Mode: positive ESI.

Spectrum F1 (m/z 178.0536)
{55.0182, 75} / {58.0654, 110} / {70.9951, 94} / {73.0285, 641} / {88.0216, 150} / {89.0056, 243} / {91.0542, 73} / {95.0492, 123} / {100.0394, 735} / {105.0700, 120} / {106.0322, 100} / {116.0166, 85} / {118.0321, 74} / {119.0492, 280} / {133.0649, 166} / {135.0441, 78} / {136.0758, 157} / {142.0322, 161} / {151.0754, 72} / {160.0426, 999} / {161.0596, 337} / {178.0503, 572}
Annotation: Neutral losses: H2O to 160.0426, 2 H2O to 142.0322. Tentative formulas, best first: C6H12NO3S+ (score 0.59, explains 68%). If right, neutral C6H11NO3S, [M+H]+. If C6H12NO3S+: assigned ions: 160.0426 C6H10NO2S+, 142.0322 C6H8NOS+, 118.0321 C4H8NOS+, 116.0166 C4H6NOS+, 106.0322 C3H8NOS+, 100.0394 C4H6NO2+, 95.0492 C6H7O+, 89.0056 C3H5OS+, 88.0216 C3H6NS+, 73.0285 C3H5O2+, 70.9951 C3H3S+, 58.0654 C3H8N+, 55.0182 C3H3O+. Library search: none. RT 0.8 min.

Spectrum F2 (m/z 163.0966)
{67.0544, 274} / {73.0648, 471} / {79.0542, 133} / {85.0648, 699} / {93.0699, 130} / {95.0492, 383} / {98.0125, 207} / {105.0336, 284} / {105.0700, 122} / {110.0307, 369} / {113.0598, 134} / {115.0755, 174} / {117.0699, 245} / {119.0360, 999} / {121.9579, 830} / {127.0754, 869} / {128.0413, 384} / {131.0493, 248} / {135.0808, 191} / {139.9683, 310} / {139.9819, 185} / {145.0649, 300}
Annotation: Likely formula C7H14O4 ([M+H]+, ion C7H15O4+). RT 0.7 min.

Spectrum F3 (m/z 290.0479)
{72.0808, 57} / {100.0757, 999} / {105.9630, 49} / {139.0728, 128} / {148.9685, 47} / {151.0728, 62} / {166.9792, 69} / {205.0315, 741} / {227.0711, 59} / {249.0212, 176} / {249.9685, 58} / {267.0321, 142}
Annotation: Tentative formulas, best first: C14H12NO4S+ (score 0.51, explains 53%). If right, neutral C14H11NO4S, [M+H]+. If C14H12NO4S+: peaks explained: 249.0212 C12H9O4S+, 227.0711 C14H11O3+, 205.0315 C11H9O2S+. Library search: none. RT 0.7 min.

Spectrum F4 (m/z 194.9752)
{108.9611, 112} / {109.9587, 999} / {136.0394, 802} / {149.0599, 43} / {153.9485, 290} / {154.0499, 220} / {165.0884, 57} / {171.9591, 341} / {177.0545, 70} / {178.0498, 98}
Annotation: Reads as inorganic or metal-containing ion. A better scan would help confirm this. Estimated probability 0.78. RT 1.0 min.

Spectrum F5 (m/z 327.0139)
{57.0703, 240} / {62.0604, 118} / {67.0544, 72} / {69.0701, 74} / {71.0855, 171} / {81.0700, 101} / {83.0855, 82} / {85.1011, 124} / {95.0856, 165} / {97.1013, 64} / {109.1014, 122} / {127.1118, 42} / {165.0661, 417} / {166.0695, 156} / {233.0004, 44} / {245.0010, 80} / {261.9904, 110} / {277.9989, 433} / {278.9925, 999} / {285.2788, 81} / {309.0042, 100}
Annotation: Reads as metal adduct ion. Estimated probability 0.52. RT 0.2 min.

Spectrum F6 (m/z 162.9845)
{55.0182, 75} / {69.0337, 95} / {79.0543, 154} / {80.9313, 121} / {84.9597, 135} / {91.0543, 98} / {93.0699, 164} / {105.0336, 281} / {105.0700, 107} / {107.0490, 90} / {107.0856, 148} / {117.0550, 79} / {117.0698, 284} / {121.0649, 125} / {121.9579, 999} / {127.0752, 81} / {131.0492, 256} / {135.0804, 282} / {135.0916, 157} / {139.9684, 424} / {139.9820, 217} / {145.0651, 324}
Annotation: No formula scored well. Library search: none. RT 0.9 min.

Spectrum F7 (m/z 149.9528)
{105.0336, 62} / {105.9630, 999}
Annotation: Reads as inorganic or metal-containing ion. Estimated probability 0.80. RT 0.8 min.

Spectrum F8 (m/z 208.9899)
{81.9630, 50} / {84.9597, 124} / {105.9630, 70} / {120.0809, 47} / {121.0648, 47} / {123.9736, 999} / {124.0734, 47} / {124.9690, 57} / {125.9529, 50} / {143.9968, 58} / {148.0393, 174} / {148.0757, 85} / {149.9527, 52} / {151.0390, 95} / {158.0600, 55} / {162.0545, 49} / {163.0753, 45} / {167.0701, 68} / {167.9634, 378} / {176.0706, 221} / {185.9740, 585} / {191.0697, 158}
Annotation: Likely calcium adduct ion: CaC3H9N2O4S+. Estimated probability 0.66. RT 0.9 min.

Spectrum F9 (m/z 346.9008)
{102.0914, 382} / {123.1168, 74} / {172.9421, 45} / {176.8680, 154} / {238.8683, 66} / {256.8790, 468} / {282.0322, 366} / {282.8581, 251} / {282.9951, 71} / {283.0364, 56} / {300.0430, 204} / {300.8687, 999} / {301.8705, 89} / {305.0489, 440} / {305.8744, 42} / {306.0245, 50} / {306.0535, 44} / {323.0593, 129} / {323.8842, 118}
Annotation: Low-mass fragments fit 123.1168 C9H15+, 102.0914 C5H12NO+. No formula scored well. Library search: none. RT 0.9 min.

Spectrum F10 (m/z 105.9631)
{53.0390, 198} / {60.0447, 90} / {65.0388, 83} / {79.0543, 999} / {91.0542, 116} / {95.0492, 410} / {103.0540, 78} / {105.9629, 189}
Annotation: No formula scored well. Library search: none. RT 0.8 min.

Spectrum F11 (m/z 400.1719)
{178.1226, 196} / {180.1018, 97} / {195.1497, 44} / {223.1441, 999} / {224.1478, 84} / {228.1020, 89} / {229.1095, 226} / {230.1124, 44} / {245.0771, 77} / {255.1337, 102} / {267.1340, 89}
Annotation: Tentative formulas, best first: C17H26N3O8+ (score 0.31, explains 91%). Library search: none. RT 1.1 min.

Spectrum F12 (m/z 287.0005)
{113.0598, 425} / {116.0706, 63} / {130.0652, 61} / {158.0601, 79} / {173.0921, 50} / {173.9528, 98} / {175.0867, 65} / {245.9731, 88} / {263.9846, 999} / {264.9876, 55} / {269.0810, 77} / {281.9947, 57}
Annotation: Likely calcium adduct ion: CaC8H11N2O5S+. Estimated probability 0.50. RT 1.0 min.

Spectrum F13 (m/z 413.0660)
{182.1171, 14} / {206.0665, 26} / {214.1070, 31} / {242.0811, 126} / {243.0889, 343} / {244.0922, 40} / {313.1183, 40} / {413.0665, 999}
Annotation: Tentative formulas, best first: C16H17N2O9S+ (score 0.17, explains 86%). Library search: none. RT 0.6 min.

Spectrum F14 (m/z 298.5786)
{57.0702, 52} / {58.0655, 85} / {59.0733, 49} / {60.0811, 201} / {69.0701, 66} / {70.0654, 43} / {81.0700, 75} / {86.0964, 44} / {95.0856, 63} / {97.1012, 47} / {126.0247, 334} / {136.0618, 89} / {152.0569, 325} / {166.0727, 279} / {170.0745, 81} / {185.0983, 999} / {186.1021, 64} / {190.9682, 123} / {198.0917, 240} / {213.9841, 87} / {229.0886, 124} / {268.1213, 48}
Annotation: Low-mass fragments fit 95.0856 C7H11+, 81.0700 C6H9+, 69.0701 C5H9+, 60.0811 C3H10N+, 58.0655 C3H8N+, 57.0702 C4H9+. No formula scored well. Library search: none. RT 0.5 min.

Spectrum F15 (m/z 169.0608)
{107.9599, 168} / {152.0342, 999} [C7H6NO3+ (NH3 lost)] / {153.0377, 54}
Annotation: Likely formula C7H8N2O3 ([M+H]+, ion C7H9N2O3+). Estimated probability 0.70. RT 1.0 min.

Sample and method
Source: Alternaria
Instrument: Q Exactive
Preparation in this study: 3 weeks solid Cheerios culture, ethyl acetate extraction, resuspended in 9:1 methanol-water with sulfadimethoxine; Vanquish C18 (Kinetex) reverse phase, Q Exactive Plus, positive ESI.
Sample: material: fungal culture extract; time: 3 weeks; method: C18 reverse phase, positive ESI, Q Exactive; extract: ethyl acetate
Study: Chemical and Genetic Fungal Diversity
Accession: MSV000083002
